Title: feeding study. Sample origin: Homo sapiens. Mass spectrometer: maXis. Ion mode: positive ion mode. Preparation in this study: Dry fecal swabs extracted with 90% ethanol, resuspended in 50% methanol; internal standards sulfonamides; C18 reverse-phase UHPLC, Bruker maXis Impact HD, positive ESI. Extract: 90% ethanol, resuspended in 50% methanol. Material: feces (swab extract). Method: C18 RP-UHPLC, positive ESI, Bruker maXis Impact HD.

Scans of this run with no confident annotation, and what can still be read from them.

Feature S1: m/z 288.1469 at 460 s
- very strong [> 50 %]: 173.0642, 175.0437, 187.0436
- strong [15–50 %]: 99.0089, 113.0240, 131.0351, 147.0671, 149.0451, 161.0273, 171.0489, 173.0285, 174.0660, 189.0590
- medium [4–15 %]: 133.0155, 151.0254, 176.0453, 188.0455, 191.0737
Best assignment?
Fragments with one fitting formula: 113.0240 C5H5O3+, 99.0089 C4H3O3+. Formula: undetermined. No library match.

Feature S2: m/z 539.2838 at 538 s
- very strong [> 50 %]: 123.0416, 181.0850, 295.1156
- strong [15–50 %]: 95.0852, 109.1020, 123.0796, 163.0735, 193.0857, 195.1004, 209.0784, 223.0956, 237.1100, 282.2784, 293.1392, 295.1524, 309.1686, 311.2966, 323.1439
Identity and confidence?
Fragments with one fitting formula: 109.1020 C8H13+. Formula: undetermined. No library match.

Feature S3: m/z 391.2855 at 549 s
- very strong [> 50 %]: 149.0233 [C8H5O3+]
- medium [4–15 %]: 95.0855 [C7H11+], 97.0643 [C6H9O+], 109.0996 [C8H13+], 121.1004 [C9H13+], 123.0794, 150.0257, 165.0899 [C10H13O2+], 169.0868 [C9H13O3+], 333.1662, 335.1825, 389.3051
Identity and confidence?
C24H39O4+; most likely C24H38O4 as [M+H]+. No structure assigned. Likely class: Benzene and substituted derivatives.

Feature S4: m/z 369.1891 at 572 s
- very strong [> 50 %]: 123.0420, 123.0799, 181.0824 [C8H14NaO3+], 209.0791 [C9H14NaO4+], 237.1105 [C11H18NaO4+]
- strong [15–50 %]: 97.0638, 109.1002, 121.1016 [C9H13+], 123.1165 [C9H15+], 137.0586, 137.0974 [C9H13O+], 139.0750 [C8H11O2+], 179.0684, 179.1070 [C11H15O2+], 183.0642 [C9H11O4+], 223.0942 [C10H16NaO4+], 367.1769, 369.1894 [precursor]
Which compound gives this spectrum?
Tentative composition C17H30NaO7+. A better scan would help confirm this.

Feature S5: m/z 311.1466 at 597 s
- very strong [> 50 %]: 97.0649 [C6H9O+], 123.0795
- strong [15–50 %]: 95.0855 [C7H11+], 109.0646 [C7H9O+], 109.1005 [C8H13+], 111.0810 [C7H11O+], 121.0619, 121.0992 [C9H13+], 123.0417 [C7H7O2+], 137.0581 [C8H9O2+], 137.0957 [C9H13O+], 139.0765 [C8H11O2+], 181.0831 [C10H13O3+], 195.1015 [C11H15O3+], 237.1106 [C13H17O4+ (loss of C3H6O2)], 253.1401 [C14H21O4+ (loss of C2H2O2)], 309.1664, 311.1472 [precursor]
Annotation?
Tentative composition C16H23O6+.

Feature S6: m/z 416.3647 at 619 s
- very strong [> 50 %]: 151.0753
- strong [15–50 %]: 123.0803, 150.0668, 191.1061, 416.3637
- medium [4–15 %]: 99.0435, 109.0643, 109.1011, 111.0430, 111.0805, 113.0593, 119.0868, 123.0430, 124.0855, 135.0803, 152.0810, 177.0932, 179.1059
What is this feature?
Candidate ion formulas, none certain: C24H51NO2P+ (score 0.22, explains 92%). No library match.

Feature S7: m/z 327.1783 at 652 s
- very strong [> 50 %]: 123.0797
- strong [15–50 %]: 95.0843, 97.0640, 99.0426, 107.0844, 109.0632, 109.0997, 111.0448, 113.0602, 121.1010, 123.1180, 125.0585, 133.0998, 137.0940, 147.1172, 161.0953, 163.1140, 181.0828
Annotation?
Neutral losses: C6H12O6 to 147.1172. Candidate ion formulas, none certain: C17H27O6+ (score 0.68, explains 91%). If right, neutral C17H26O6, [M+H]+. Under C17H27O6+: peaks explained: 161.0953 C11H13O+, 147.1172 C11H15+, 137.0940 C9H13O+, 133.0998 C10H13+, 125.0585 C7H9O2+, 123.1180 C9H15+, 121.1010 C9H13+, 113.0602 C6H9O2+, 111.0448 C6H7O2+, 109.0997 C8H13+, 109.0632 C7H9O+, 107.0844 C8H11+, 99.0426 C5H7O2+, 97.0640 C6H9O+, 95.0843 C7H11+. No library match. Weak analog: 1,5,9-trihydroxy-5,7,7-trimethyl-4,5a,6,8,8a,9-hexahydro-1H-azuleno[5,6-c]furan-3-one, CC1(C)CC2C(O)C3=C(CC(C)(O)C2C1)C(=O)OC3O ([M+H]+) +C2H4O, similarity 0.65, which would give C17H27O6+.

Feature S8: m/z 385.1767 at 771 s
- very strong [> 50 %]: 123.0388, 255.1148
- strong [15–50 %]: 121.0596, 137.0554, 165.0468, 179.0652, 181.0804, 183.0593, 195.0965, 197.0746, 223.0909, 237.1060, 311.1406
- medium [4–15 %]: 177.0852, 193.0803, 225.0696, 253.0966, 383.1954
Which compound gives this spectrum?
Candidate ion formulas, none certain: C18H29N2O5S+ (score 0.13, explains 97%). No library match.

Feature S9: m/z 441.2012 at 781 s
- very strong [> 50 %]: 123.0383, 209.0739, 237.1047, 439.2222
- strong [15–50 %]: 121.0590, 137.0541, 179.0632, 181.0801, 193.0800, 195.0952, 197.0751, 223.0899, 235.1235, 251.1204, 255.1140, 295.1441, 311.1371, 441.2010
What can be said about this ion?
Neutral losses: C6H10O4 to 295.1441. Formula: undetermined. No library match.

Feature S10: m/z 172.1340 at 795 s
- very strong [> 50 %]: 128.1438 [C8H18N+ (loss of CO2)]
- strong [15–50 %]: 95.0850 [C7H11+ (loss of C2H7NO2)]
- medium [4–15 %]: 67.0523 [C5H7+], 72.0844, 74.0581 [C3H8NO+ (loss of C6H10O)], 98.0592 [C5H8NO+ (loss of C4H10O)], 111.0804 [C7H11O+ (loss of C2H7NO)], 170.1534
Identity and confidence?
The ion is C9H18NO2+. A better scan would help confirm this.

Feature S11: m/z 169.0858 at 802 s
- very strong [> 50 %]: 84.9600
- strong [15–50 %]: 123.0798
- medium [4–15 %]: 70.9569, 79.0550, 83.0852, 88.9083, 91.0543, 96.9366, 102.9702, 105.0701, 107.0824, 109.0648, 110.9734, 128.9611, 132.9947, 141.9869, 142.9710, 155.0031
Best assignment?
Neutral losses: C2H4O2 to 109.0648. Fragments with one fitting formula: 83.0852 C6H11+, 79.0550 C6H7+. Formula: undetermined. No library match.
